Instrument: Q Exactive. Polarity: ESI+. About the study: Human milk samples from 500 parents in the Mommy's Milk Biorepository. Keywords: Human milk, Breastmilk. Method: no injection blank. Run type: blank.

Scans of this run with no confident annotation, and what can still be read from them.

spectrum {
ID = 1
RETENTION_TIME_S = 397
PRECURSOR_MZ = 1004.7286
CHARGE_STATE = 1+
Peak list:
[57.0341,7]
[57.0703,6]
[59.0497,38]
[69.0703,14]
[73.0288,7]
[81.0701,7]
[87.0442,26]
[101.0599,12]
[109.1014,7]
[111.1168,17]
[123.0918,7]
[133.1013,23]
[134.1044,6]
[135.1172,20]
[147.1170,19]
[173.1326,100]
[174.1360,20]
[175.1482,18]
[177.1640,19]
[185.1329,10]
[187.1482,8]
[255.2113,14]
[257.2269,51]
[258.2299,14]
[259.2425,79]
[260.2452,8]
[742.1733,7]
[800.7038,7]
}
By mass alone: 173.1326 C13H17+, 147.1170 C11H15+, 135.1172 C10H15+, 133.1013 C10H13+, 123.0918 C7H11N2+, 111.1168 C8H15+, 109.1014 C8H13+, 101.0599 C5H9O2+, 87.0442 C4H7O2+, 81.0701 C6H9+, 73.0288 C3H5O2+, 69.0703 C5H9+, 59.0497 C3H7O+, 57.0703 C4H9+, 57.0341 C3H5O+.

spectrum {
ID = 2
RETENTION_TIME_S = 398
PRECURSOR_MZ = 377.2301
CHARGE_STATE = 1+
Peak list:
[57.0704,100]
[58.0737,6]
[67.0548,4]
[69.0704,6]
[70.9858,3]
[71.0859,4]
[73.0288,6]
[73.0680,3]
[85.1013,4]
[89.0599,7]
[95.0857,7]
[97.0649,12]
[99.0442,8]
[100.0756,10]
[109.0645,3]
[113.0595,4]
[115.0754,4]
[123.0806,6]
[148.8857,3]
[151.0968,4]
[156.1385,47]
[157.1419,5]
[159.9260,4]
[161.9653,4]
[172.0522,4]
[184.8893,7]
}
By mass alone: 156.1385 C9H18NO+, 123.0806 C8H11O+, 100.0756 C5H10NO+, 99.0442 C5H7O2+, 97.0649 C6H9O+, 95.0857 C7H11+, 89.0599 C4H9O2+, 73.0288 C3H5O2+, 69.0704 C5H9+, 57.0704 C4H9+.

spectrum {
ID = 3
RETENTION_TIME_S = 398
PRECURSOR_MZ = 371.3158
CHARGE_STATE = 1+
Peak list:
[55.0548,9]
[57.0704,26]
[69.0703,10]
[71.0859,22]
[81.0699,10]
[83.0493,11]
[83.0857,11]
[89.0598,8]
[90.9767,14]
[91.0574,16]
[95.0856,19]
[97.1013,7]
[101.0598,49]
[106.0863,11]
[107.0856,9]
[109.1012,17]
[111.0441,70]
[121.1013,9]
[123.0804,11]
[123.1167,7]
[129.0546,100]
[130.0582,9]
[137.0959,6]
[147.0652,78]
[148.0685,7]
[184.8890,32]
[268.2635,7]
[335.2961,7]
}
Likely Di(2-ethylhexyl) adipate, CCCCC(CC)COC(=O)CCCCC(=O)OCC(CC)CCCC or a close isomer (C22H42O4, [M+H]+). Class: Fatty Acyls. Estimated probability 0.85.
Peaks:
147.0652 C6H11O4+
137.0959 C9H13O+
129.0546 C6H9O3+
123.1167 C9H15+
123.0804 C8H11O+
121.1013 C9H13+
111.0441 C6H7O2+
109.1012 C8H13+
107.0856 C8H11+
101.0598 C5H9O2+
97.1013 C7H13+
95.0856 C7H11+
83.0857 C6H11+
83.0493 C5H7O+
81.0699 C6H9+
71.0859 C5H11+
69.0703 C5H9+
57.0704 C4H9+
55.0548 C4H7+
Candidates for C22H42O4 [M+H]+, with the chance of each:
Di(2-ethylhexyl) adipate, CCCCC(CC)COC(=O)CCCCC(=O)OCC(CC)CCCC: 42%
something else: 58%

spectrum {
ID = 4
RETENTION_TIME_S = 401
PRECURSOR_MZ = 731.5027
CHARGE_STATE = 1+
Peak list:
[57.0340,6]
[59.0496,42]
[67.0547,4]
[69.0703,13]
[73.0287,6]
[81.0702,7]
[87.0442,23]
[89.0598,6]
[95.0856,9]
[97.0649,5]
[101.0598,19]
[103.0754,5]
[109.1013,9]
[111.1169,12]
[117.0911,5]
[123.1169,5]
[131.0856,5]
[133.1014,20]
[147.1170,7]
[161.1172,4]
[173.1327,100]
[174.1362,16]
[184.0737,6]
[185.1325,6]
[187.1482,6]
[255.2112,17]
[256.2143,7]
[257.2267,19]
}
By mass alone: 173.1327 C13H17+, 147.1170 C11H15+, 133.1014 C10H13+, 131.0856 C10H11+, 111.1169 C8H15+, 109.1013 C8H13+, 101.0598 C5H9O2+, 95.0856 C7H11+, 89.0598 C4H9O2+, 87.0442 C4H7O2+, 81.0702 C6H9+, 73.0287 C3H5O2+, 69.0703 C5H9+, 59.0496 C3H7O+, 57.0340 C3H5O+.

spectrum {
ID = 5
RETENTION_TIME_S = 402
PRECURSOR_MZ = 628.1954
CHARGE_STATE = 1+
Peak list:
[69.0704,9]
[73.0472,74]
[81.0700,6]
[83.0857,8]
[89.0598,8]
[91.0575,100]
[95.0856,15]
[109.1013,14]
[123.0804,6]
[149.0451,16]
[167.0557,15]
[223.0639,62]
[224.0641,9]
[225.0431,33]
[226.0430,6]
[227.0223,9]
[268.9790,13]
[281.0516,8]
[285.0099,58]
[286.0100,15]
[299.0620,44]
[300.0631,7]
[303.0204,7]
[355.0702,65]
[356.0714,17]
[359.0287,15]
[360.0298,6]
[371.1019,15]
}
Reads as siloxane background ion. Estimated probability 0.95.

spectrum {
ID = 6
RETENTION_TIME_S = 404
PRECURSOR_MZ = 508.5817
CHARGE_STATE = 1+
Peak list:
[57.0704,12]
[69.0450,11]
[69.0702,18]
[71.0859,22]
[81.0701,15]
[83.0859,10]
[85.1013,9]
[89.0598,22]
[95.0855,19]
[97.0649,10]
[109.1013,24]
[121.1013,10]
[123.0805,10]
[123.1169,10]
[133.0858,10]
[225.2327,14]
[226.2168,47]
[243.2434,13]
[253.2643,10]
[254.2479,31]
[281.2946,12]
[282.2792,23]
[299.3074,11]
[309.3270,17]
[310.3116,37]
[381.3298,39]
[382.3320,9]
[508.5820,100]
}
By mass alone: 133.0858 C6H13O3+, 123.1169 C9H15+, 123.0805 C8H11O+, 121.1013 C9H13+, 109.1013 C8H13+, 97.0649 C6H9O+, 95.0855 C7H11+, 89.0598 C4H9O2+, 85.1013 C6H13+, 83.0859 C6H11+, 81.0701 C6H9+, 71.0859 C5H11+, 69.0702 C5H9+, 69.0450 C3H5N2+, 57.0704 C4H9+. Often a marker: 133.0858 (polyethylene glycol unit), 89.0598 (polyethylene glycol unit); isomers are possible.

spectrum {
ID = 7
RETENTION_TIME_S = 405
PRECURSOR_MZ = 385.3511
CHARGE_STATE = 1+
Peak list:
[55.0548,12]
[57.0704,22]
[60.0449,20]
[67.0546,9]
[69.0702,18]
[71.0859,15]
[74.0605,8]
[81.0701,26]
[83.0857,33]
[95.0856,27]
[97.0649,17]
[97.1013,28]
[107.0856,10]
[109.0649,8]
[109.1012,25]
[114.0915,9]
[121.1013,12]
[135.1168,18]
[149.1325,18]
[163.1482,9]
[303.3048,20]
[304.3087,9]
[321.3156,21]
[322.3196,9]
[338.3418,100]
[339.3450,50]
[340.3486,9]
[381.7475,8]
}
Likely formula C23H45NO3 ([M+H]+, ion C23H46NO3+). What was isolated is the M+1 isotope of that ion. Estimated probability 0.91.

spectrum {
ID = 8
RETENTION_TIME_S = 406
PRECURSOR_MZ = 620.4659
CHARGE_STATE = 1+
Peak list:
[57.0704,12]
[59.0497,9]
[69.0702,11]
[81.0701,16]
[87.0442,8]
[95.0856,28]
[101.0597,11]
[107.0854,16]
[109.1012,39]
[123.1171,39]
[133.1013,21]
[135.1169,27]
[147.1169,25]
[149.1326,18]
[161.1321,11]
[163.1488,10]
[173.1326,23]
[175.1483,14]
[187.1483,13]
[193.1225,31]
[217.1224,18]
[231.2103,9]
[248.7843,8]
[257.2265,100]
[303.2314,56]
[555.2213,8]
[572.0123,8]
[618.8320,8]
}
Candidate ion formulas, none certain: C33H67NO7P+ (97% of fragment height). If right, neutral C33H66NO7P, [M+H]+. Under C33H67NO7P+: fragment formulas: 303.2314 C20H31O2+, 257.2265 C19H29+, 231.2103 C17H27+, 217.1224 C14H17O2+, 193.1225 C12H17O2+, 187.1483 C14H19+, 175.1483 C13H19+, 173.1326 C13H17+, 163.1488 C12H19+, 161.1321 C12H17+, 149.1326 C11H17+, 147.1169 C11H15+, 135.1169 C10H15+, 133.1013 C10H13+, 123.1171 C9H15+, 109.1012 C8H13+, 107.0854 C8H11+, 101.0597 C5H9O2+, 95.0856 C7H11+, 87.0442 C4H7O2+, 81.0701 C6H9+, 69.0702 C5H9+, 59.0497 C3H7O+, 57.0704 C4H9+.

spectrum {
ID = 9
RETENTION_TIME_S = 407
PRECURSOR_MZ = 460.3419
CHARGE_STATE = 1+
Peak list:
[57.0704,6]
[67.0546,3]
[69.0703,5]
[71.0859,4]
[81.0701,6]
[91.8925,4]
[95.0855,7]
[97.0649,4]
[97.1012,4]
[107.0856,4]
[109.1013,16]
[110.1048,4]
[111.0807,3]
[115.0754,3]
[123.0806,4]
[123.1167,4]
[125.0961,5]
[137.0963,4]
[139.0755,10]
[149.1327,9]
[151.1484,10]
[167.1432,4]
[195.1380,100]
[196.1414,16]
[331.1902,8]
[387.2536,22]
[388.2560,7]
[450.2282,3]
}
Likely formula C28H42O4 ([M+NH4]+, ion C28H46NO4+). Estimated probability 0.80.
Peaks:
387.2536 C24H35O4+
331.1902 C20H27O4+
195.1380 C12H19O2+
151.1484 C11H19+
149.1327 C11H17+
139.0755 C8H11O2+
125.0961 C8H13O+
123.0806 C8H11O+
109.1013 C8H13+
97.1012 C7H13+
95.0855 C7H11+
81.0701 C6H9+
71.0859 C5H11+
69.0703 C5H9+
57.0704 C4H9+

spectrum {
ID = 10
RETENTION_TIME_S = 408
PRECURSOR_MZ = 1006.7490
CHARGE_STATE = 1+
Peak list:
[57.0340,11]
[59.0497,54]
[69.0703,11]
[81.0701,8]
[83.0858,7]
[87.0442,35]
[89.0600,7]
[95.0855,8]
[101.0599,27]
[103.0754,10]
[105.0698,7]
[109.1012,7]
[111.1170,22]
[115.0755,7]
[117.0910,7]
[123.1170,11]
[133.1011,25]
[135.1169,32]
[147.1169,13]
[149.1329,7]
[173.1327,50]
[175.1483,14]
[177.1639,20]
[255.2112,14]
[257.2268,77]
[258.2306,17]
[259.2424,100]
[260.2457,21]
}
By mass alone: 173.1327 C13H17+, 149.1329 C11H17+, 147.1169 C11H15+, 135.1169 C10H15+, 133.1011 C10H13+, 123.1170 C9H15+, 117.0910 C6H13O2+, 115.0755 C6H11O2+, 111.1170 C8H15+, 109.1012 C8H13+, 105.0698 C8H9+, 103.0754 C5H11O2+, 101.0599 C5H9O2+, 95.0855 C7H11+, 89.0600 C4H9O2+, 87.0442 C4H7O2+, 83.0858 C6H11+, 81.0701 C6H9+, 69.0703 C5H9+, 59.0497 C3H7O+, 57.0340 C3H5O+.

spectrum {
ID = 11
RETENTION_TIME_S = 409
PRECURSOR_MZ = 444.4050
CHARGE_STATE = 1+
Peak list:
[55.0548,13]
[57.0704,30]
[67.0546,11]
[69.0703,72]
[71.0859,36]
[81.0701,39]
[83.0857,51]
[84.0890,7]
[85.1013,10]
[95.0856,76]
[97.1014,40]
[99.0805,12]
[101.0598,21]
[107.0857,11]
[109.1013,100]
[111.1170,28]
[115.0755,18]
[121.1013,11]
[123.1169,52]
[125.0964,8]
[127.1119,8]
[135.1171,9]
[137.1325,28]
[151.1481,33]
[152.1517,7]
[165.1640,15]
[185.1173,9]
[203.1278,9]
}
Likely formula C26H50O4 ([M+NH4]+, ion C26H54NO4+). Estimated probability 0.80.
Peaks:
203.1278 C10H19O4+
185.1173 C10H17O3+
165.1640 C12H21+
151.1481 C11H19+
137.1325 C10H17+
135.1171 C10H15+
127.1119 C8H15O+
125.0964 C8H13O+
123.1169 C9H15+
121.1013 C9H13+
115.0755 C6H11O2+
111.1170 C8H15+
109.1013 C8H13+
107.0857 C8H11+
101.0598 C5H9O2+
99.0805 C6H11O+
97.1014 C7H13+
95.0856 C7H11+
85.1013 C6H13+
83.0857 C6H11+
81.0701 C6H9+
71.0859 C5H11+
69.0703 C5H9+
67.0546 C5H7+
57.0704 C4H9+
55.0548 C4H7+

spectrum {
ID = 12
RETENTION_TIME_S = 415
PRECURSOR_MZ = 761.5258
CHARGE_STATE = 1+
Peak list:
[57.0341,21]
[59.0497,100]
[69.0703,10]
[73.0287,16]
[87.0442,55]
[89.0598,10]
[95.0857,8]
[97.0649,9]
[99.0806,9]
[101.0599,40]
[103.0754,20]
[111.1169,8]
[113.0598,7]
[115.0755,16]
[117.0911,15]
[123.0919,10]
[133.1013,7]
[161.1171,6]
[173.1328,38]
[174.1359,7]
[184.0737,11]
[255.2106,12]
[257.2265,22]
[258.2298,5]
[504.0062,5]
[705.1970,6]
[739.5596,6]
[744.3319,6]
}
By mass alone: 173.1328 C13H17+, 161.1171 C8H17O3+, 133.1013 C10H13+, 123.0919 C7H11N2+, 117.0911 C6H13O2+, 115.0755 C6H11O2+, 113.0598 C6H9O2+, 111.1169 C8H15+, 103.0754 C5H11O2+, 101.0599 C5H9O2+, 99.0806 C6H11O+, 97.0649 C6H9O+, 95.0857 C7H11+, 89.0598 C4H9O2+, 87.0442 C4H7O2+, 73.0287 C3H5O2+, 69.0703 C5H9+, 59.0497 C3H7O+, 57.0341 C3H5O+.

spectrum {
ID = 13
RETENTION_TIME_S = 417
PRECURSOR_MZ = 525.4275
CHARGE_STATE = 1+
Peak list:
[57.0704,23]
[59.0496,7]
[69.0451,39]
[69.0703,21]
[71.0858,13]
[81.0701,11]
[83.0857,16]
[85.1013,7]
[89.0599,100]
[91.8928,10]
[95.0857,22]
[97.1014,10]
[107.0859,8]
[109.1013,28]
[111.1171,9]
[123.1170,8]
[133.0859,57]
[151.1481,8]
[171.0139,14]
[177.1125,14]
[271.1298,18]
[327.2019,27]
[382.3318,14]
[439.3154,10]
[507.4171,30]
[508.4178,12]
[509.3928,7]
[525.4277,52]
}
Precursor loses H2O to 507.4171. By mass alone: 151.1481 C11H19+, 133.0859 C6H13O3+, 123.1170 C9H15+, 111.1171 C8H15+, 109.1013 C8H13+, 107.0859 C8H11+, 97.1014 C7H13+, 95.0857 C7H11+, 89.0599 C4H9O2+, 85.1013 C6H13+, 83.0857 C6H11+, 81.0701 C6H9+, 71.0858 C5H11+, 69.0703 C5H9+, 69.0451 C3H5N2+, 59.0496 C3H7O+, 57.0704 C4H9+. Often a marker: 133.0859 (polyethylene glycol unit), 89.0599 (polyethylene glycol unit); isomers are possible.

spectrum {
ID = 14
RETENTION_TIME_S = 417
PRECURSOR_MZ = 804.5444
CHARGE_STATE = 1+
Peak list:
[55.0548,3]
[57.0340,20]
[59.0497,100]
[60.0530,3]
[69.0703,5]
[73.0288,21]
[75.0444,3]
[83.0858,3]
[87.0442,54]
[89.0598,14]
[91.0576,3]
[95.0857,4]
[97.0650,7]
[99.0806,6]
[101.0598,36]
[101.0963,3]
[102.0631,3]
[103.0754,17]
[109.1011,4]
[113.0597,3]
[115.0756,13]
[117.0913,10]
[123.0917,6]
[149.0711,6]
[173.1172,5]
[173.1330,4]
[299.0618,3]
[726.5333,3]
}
By mass alone: 123.0917 C7H11N2+, 117.0913 C6H13O2+, 115.0756 C6H11O2+, 103.0754 C5H11O2+, 101.0598 C5H9O2+, 99.0806 C6H11O+, 97.0650 C6H9O+, 89.0598 C4H9O2+, 87.0442 C4H7O2+, 73.0288 C3H5O2+, 69.0703 C5H9+, 59.0497 C3H7O+, 57.0340 C3H5O+.

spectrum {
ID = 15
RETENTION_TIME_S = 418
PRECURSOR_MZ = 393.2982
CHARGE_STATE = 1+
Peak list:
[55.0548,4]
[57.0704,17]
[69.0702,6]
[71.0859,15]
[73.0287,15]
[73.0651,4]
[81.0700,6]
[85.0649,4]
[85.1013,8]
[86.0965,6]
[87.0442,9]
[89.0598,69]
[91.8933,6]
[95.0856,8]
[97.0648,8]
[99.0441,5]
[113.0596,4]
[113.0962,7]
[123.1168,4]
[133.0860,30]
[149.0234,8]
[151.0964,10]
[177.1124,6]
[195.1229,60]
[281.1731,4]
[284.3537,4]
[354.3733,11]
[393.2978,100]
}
Tentatively the lipid MG 19:1 (C22H42O4, [M+Na]+). Estimated probability 0.51.
Peaks:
393.2978 precursor
281.1731 C14H26NaO4+
151.0964 C6H15O4+
123.1168 C9H15+
113.0962 C7H13O+
113.0596 C6H9O2+
99.0441 C5H7O2+
97.0648 C6H9O+
95.0856 C7H11+
87.0442 C4H7O2+
85.1013 C6H13+
85.0649 C5H9O+
81.0700 C6H9+
73.0651 C4H9O+
73.0287 C3H5O2+
71.0859 C5H11+
69.0702 C5H9+
57.0704 C4H9+
55.0548 C4H7+

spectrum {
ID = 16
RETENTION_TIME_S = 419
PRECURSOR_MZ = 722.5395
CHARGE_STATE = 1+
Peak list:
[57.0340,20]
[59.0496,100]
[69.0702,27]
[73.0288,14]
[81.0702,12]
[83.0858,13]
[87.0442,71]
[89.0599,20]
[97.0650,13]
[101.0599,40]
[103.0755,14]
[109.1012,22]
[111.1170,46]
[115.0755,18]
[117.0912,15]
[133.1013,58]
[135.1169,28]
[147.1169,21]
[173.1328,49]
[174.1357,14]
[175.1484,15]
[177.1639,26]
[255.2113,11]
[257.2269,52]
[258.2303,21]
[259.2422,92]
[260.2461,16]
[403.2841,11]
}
By mass alone: 173.1328 C13H17+, 147.1169 C11H15+, 135.1169 C10H15+, 133.1013 C10H13+, 117.0912 C6H13O2+, 115.0755 C6H11O2+, 111.1170 C8H15+, 109.1012 C8H13+, 103.0755 C5H11O2+, 101.0599 C5H9O2+, 97.0650 C6H9O+, 89.0599 C4H9O2+, 87.0442 C4H7O2+, 83.0858 C6H11+, 81.0702 C6H9+, 73.0288 C3H5O2+, 69.0702 C5H9+, 59.0496 C3H7O+, 57.0340 C3H5O+. Often a marker: 89.0599 (polyethylene glycol unit); isomers are possible.

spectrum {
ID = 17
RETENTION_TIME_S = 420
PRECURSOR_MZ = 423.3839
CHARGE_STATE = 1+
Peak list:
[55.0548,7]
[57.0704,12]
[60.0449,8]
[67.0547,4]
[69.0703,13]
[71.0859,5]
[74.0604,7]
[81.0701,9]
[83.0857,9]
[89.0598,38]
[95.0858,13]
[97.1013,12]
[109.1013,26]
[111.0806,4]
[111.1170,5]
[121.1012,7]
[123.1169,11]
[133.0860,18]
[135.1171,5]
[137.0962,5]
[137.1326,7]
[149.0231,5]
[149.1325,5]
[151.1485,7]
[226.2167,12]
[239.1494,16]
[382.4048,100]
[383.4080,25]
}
Composition C27H51O3+; not identified further. This ion alone may not settle the call. Some main peaks are unassigned, so the spectrum may be mixed.

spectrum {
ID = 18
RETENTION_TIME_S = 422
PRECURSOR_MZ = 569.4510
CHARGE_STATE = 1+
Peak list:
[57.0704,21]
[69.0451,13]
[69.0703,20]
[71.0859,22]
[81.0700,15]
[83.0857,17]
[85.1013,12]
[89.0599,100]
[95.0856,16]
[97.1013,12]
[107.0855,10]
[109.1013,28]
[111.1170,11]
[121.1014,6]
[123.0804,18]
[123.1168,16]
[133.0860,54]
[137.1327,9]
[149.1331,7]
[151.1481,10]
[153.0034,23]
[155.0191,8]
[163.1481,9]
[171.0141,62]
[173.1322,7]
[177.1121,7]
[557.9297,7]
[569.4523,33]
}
By mass alone: 173.1322 C13H17+, 163.1481 C12H19+, 151.1481 C11H19+, 149.1331 C11H17+, 137.1327 C10H17+, 133.0860 C6H13O3+, 123.1168 C9H15+, 123.0804 C8H11O+, 121.1014 C9H13+, 111.1170 C8H15+, 109.1013 C8H13+, 107.0855 C8H11+, 97.1013 C7H13+, 95.0856 C7H11+, 89.0599 C4H9O2+, 85.1013 C6H13+, 83.0857 C6H11+, 81.0700 C6H9+, 71.0859 C5H11+, 69.0703 C5H9+, 69.0451 C3H5N2+, 57.0704 C4H9+. Often a marker: 133.0860 (polyethylene glycol unit), 89.0599 (polyethylene glycol unit); isomers are possible.

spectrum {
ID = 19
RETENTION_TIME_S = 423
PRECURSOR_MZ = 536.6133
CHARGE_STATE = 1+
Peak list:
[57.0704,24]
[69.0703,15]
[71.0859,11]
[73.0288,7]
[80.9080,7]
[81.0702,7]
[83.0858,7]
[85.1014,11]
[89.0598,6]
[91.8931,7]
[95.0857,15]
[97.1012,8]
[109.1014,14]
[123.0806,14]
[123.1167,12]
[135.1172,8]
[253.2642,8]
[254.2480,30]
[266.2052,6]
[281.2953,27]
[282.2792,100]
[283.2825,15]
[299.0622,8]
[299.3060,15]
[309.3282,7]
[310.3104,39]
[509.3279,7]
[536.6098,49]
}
By mass alone: 135.1172 C10H15+, 123.1167 C9H15+, 123.0806 C8H11O+, 109.1014 C8H13+, 97.1012 C7H13+, 95.0857 C7H11+, 89.0598 C4H9O2+, 85.1014 C6H13+, 83.0858 C6H11+, 81.0702 C6H9+, 73.0288 C3H5O2+, 71.0859 C5H11+, 69.0703 C5H9+, 57.0704 C4H9+.
